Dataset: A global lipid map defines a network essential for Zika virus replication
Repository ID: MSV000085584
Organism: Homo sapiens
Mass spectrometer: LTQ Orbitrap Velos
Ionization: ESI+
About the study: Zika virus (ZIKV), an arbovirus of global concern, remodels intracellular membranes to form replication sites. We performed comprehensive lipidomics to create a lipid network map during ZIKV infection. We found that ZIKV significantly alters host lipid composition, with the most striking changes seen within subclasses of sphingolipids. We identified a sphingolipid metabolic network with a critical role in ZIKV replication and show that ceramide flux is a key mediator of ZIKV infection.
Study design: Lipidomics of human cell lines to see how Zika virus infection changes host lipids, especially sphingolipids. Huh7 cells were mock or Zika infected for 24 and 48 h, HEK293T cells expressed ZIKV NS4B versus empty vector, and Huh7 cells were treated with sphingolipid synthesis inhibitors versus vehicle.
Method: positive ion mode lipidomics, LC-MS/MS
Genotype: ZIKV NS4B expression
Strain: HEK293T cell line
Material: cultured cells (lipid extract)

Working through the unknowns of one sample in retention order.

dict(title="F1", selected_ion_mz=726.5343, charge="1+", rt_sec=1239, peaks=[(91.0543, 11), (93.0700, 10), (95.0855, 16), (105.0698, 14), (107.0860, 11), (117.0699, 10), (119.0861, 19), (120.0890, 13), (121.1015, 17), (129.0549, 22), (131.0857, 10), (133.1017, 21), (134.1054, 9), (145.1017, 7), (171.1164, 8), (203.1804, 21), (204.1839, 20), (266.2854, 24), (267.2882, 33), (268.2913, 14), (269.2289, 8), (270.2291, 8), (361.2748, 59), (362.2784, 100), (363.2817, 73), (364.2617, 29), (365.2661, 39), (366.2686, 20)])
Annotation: Ion formula C41H75NO7P+; adduct and structure open. What was isolated is the M+2 isotope of that ion. (p = 0.93)

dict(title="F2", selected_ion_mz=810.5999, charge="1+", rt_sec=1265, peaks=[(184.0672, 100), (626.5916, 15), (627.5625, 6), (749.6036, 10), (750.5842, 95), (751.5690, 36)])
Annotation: Ion formula probably C46H85NO8P+.

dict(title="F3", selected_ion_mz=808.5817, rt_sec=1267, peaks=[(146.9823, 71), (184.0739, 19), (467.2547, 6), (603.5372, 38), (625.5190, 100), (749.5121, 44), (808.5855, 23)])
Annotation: Ion formula probably C44H84NNaO8P+. (p = 0.64).
Annotated peaks: 146.9823 C2H5NaO4P+ | 467.2547 C23H41NaO6P+ | 603.5372 C39H71O4+ | 749.5121 C41H75NaO8P+ (loss of C3H9N) | 808.5855 C44H84NNaO8P+ precursor

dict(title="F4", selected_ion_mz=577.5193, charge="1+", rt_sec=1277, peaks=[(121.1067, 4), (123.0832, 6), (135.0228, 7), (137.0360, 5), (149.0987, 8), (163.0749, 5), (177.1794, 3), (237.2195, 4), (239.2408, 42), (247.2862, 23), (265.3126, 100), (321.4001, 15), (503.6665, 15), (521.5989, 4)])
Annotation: Ion formula C37H69O4+; adduct and structure open. A better scan would help confirm this. Some main peaks are unassigned, so the spectrum may be mixed.

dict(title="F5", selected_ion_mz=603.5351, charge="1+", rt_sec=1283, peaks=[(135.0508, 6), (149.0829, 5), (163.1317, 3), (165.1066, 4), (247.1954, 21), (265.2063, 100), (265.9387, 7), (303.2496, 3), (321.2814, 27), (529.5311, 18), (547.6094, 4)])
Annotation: Ion formula probably C39H71O4+. A better scan would help confirm this. Some main peaks are unassigned, so the spectrum may be mixed.

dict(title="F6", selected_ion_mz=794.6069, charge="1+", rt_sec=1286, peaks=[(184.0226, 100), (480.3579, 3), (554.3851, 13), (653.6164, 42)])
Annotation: Ion formula probably C46H85NO7P+.

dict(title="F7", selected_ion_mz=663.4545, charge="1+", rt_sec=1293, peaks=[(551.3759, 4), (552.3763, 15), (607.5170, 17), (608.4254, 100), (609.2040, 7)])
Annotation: Ion formula C42H64O4P+; adduct and structure open. A better scan would help confirm this.

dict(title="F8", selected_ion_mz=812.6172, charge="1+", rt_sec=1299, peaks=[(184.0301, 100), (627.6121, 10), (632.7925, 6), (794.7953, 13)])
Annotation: Ion formula C46H87NO8P+; adduct and structure open. A better scan would help confirm this.

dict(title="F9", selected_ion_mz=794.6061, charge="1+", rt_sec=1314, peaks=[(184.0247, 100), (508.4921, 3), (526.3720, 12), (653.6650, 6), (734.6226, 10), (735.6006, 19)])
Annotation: Ion formula probably C46H85NO7P+. A better scan would help confirm this.

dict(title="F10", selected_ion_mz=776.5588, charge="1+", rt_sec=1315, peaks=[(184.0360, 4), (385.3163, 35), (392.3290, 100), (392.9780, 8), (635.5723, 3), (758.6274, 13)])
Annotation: Ion formula C45H79NO7P+; adduct and structure open. A better scan would help confirm this. (p = 0.98).
Annotated peaks: 392.3290 C21H47NO3P+

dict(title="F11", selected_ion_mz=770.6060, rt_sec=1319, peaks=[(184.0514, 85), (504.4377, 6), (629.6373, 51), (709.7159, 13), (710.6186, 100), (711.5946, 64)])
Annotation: Ion formula probably C44H85NO7P+. A better scan would help confirm this.

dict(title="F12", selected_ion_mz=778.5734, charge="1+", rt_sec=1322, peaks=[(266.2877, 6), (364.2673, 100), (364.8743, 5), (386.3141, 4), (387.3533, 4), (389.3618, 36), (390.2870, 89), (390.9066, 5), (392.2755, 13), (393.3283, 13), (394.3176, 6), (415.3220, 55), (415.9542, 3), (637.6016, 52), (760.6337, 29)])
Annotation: Ion formula probably C45H81NO7P+. A better scan would help confirm this.

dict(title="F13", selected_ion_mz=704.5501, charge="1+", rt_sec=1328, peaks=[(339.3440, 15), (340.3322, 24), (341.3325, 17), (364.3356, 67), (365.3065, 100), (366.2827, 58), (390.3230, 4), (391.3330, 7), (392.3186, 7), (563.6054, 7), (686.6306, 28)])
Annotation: Probably PE O-34:2, C39H76NO7P, as [M+H]+. What was isolated is the M+2 isotope of that ion. (p = 0.86)

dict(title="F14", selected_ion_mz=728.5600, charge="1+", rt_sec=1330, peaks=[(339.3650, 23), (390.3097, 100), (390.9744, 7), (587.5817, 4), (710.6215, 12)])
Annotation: Ion formula probably C41H79NO7P+. A better scan would help confirm this.

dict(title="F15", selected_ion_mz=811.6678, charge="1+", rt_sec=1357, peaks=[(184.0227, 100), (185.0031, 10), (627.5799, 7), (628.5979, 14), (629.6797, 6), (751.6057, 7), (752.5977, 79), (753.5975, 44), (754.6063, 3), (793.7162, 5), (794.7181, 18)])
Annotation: Ion formula probably C45H93N2NaO6P+.
